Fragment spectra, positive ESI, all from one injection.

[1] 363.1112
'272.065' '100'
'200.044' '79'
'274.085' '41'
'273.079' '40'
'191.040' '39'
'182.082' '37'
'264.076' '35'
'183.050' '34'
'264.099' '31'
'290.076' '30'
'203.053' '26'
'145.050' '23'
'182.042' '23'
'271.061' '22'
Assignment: Ranked ion formulas (unconfirmed): C16H19N4O4S+ 0.26. tR 0.3 min.

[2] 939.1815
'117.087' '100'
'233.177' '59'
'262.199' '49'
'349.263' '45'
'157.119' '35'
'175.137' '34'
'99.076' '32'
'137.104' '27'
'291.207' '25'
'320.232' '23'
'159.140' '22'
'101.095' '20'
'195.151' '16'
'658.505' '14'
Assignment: No annotation. tR 7.4 min.

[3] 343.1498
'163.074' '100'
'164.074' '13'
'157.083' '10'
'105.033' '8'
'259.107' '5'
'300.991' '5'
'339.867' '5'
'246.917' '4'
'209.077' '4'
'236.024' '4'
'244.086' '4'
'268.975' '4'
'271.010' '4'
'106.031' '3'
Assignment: [M+H]+ of C20H22O5; best candidate, uncertain: Di(propylene glycol) dibenzoate, CC(COCC(C)OC(=O)c1ccccc1)OC(=O)c1ccccc1. Class: Benzene and substituted derivatives. This scan alone may not settle the call. Estimated probability 0.54. tR 1.0 min.
Chance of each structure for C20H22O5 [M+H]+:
- Di(propylene glycol) dibenzoate, CC(COCC(C)OC(=O)c1ccccc1)OC(=O)c1ccccc1 0.54
- 2-(2-benzoyloxypropoxy)propyl benzoate, CC(COC(=O)c1ccccc1)OCC(C)OC(=O)c1ccccc1 0.09
- 3-(3-benzoyloxypropoxy)propyl benzoate, O=C(OCCCOCCCOC(=O)c1ccccc1)c1ccccc1 0.08
- 2-(1-benzoyloxypropan-2-yloxy)propyl benzoate, CC(COC(=O)c1ccccc1)OC(C)COC(=O)c1ccccc1 0.07
- not listed 0.22
Annotated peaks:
- 105.033: C7H5O+
- 163.074: C10H11O2+

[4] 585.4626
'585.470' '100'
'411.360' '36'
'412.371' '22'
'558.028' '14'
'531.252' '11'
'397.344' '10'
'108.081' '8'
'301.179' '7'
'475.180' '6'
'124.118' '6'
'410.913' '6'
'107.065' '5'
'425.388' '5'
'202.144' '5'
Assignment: Ion formula C32H66NaO7+; adduct and structure open. This ion alone may not settle the call. tR 6.4 min.

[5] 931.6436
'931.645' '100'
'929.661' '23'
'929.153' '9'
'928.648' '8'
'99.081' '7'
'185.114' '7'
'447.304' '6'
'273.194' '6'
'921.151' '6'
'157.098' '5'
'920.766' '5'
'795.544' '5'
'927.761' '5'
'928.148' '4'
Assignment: Not annotated. tR 7.1 min.

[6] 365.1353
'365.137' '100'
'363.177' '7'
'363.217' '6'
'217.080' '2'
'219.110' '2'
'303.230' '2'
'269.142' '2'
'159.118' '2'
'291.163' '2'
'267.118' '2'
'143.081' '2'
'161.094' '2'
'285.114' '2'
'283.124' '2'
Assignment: Ion formula C20H22NaO5+; adduct and structure open. This ion alone may not settle the call. tR 3.8 min.

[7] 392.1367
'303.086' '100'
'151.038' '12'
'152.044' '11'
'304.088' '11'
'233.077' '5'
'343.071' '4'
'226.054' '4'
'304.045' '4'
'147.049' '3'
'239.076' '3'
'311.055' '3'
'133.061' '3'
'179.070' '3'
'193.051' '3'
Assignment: Ion formula probably C19H22NO8+. Estimated probability 0.77. tR 2.1 min.
Annotated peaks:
- 151.038: C8H7O3+
- 233.077: C13H13O4+
- 303.086: C16H15O6+

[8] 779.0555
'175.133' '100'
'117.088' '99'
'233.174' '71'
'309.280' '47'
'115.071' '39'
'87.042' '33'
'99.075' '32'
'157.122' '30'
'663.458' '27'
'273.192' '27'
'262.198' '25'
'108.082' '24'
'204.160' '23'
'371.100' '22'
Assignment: Fragments with one fitting formula: 87.042 C4H7O2+. tR 6.4 min.

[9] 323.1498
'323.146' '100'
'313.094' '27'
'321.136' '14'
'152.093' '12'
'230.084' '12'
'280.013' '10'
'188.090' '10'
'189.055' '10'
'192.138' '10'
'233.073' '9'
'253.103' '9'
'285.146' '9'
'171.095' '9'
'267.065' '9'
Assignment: No confident match or formula. tR 2.5 min.

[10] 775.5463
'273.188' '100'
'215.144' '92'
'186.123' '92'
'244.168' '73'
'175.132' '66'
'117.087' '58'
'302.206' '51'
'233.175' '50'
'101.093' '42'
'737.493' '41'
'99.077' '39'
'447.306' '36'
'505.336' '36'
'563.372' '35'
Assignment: Unknown. tR 6.2 min.

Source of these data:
Organism: Homo sapiens
Instrument: maXis
Clinical group: healthy
Material: skin
Data set: DrugMetabolism
Keywords: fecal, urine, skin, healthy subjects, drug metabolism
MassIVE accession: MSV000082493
